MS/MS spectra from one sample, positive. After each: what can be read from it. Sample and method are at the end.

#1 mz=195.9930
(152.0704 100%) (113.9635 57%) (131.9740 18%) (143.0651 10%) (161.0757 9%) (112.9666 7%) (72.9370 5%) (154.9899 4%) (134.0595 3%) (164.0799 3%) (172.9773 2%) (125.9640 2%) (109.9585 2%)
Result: Reads as inorganic or metal-containing ion. This scan alone may not settle the call. tR 730 s.

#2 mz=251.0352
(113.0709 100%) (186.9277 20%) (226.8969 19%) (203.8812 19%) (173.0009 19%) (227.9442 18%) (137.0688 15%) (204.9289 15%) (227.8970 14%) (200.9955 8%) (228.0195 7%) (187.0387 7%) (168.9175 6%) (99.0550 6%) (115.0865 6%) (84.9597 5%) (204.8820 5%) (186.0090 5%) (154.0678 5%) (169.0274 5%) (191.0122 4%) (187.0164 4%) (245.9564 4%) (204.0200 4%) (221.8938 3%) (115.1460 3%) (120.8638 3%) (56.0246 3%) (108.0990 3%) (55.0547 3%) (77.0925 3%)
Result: By mass alone: 115.0865 C5H11N2O+, 113.0709 C5H9N2O+. tR 730 s.

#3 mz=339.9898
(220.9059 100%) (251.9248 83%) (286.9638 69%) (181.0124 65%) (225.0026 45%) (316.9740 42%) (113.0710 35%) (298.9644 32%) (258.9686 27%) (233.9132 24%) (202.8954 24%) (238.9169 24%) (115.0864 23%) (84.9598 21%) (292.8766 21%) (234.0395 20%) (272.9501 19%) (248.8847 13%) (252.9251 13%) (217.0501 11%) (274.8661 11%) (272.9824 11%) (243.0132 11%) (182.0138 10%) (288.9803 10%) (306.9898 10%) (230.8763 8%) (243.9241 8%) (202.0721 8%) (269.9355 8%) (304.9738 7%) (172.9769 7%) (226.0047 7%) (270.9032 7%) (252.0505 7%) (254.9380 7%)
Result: Reads as inorganic or metal-containing ion. tR 729 s.

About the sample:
Sample origin: Ovis aries
Mass spectrometer: Q Exactive
This injection: method: LC-MS/MS, Q Exactive, DDA; material: feces; extract: 50% methanol
Study: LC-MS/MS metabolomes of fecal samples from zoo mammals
